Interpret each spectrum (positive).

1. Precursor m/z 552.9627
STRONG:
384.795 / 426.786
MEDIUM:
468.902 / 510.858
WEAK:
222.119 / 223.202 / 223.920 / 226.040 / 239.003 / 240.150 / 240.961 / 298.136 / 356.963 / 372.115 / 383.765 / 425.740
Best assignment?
Likely inorganic or metal-containing ion. Estimated probability 0.65. tR 34.0 min.

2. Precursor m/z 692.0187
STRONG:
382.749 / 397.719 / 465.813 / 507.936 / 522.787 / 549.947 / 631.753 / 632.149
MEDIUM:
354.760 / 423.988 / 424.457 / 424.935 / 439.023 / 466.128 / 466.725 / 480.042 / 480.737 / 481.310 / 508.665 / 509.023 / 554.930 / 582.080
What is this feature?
Likely inorganic or metal-containing ion. Estimated probability 0.65. tR 33.9 min.

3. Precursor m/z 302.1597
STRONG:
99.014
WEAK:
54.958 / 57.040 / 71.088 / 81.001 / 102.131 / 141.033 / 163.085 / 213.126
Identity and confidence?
The ion is C14H24NO6+. A better scan would help confirm this. Much of the strong signal is not assigned to this ion. tR 33.9 min.

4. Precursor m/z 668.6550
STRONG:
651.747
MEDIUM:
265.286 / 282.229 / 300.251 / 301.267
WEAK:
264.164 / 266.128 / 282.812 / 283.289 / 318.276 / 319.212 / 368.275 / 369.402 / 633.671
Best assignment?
The ion is C42H86NO4+. A better scan would help confirm this. Much of the strong signal is not assigned to this ion. tR 33.9 min.

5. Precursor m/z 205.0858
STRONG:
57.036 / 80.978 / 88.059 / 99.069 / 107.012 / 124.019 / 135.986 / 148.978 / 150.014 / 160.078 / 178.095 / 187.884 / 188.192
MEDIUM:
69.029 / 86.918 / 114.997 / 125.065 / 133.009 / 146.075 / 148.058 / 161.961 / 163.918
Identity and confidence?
Ion formula probably C12H13O3+. Much of the strong signal is not assigned to this ion. tR 33.9 min.

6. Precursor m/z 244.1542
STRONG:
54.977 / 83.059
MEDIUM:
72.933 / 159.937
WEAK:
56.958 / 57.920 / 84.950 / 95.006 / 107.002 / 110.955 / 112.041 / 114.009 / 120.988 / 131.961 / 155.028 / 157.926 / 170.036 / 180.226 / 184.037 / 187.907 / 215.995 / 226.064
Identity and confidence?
Ion formula probably C12H22NO4+. A better scan would help confirm this. tR 33.9 min.

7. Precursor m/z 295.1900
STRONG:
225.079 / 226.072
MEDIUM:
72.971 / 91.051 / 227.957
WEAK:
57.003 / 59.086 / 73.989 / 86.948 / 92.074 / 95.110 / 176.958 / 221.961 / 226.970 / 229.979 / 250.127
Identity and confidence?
Likely siloxane background ion. A better scan would help confirm this. Estimated probability 0.93. tR 33.9 min.

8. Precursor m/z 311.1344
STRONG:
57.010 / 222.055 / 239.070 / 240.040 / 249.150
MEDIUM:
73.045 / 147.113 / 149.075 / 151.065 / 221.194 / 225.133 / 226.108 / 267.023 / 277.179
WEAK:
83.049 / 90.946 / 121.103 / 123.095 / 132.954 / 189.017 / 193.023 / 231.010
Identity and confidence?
Likely siloxane background ion. A better scan would help confirm this. Estimated probability 0.93. tR 33.9 min.

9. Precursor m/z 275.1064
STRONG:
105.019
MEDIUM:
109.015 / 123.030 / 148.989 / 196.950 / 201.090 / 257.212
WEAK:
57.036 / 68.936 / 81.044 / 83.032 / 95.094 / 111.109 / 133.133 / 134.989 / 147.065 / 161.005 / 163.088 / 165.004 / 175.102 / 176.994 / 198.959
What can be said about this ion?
No confident formula. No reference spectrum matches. tR 33.9 min.

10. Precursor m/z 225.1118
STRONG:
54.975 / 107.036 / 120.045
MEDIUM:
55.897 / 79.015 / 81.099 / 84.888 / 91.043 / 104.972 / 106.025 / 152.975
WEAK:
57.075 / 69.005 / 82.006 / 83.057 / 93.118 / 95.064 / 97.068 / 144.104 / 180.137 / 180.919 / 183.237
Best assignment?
The ion is C12H17O4+. A better scan would help confirm this. Much of the strong signal is not assigned to this ion. tR 33.9 min.

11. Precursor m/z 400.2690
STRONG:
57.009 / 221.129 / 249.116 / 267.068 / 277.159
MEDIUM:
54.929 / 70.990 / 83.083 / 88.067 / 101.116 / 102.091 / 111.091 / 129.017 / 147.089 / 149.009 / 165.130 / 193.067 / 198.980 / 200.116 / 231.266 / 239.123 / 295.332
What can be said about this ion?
Ion formula probably C21H38NO6+. Much of the strong signal is not assigned to this ion. tR 33.9 min.

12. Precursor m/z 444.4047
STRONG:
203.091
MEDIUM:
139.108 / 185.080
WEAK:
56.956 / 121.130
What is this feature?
The ion is C26H54NO4+. A better scan would help confirm this. Much of the strong signal is not assigned to this ion. tR 33.9 min.

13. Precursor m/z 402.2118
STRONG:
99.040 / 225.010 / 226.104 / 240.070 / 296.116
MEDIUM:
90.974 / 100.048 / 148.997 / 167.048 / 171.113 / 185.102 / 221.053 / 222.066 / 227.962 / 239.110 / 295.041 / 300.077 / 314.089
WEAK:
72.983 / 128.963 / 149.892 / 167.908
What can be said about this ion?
Likely siloxane background ion. A better scan would help confirm this. Estimated probability 0.93. tR 33.9 min.

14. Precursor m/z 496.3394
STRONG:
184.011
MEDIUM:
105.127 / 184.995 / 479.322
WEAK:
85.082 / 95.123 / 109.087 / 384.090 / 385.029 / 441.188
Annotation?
Ion formula probably C24H51NO7P+. A better scan would help confirm this. Much of the strong signal is not assigned to this ion. tR 33.9 min.

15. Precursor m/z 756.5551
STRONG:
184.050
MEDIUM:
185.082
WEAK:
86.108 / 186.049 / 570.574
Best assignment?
Ion formula probably C42H79NO8P+. A better scan would help confirm this. tR 34.0 min.

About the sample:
Organism: Homo sapiens
Instrument: Orbitrap Eclipse
This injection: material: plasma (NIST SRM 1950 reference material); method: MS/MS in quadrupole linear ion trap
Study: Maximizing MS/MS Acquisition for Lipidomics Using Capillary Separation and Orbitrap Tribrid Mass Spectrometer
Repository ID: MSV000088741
